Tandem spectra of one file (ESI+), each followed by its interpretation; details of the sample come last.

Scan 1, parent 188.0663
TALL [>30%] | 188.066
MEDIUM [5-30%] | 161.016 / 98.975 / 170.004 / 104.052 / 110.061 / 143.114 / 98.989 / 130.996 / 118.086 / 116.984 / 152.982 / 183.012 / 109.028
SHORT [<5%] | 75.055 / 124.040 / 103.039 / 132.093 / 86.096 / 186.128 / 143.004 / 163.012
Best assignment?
The ion is C9H11NNaO2+. This ion alone may not settle the call. It comes off at 45 s.

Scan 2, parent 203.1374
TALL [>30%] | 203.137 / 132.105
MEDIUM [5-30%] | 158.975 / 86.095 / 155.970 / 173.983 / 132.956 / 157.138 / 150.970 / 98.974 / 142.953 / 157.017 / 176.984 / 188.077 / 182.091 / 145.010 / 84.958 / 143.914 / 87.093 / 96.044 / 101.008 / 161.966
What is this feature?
The ion is C9H19N2O3+. A better scan would help confirm this. Some main peaks are unassigned, so the spectrum may be mixed. It comes off at 91 s.

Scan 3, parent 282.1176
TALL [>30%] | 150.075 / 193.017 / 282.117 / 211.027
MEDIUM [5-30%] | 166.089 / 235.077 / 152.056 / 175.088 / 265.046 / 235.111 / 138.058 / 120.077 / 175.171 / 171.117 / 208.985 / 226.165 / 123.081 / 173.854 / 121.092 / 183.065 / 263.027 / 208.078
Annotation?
Ion formula probably C11H16N5O4+. A better scan would help confirm this. It comes off at 183 s.

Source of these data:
Species: Mus musculus
Mass spectrometer: maXis
Data set: CalTech murine model autism study
Accession: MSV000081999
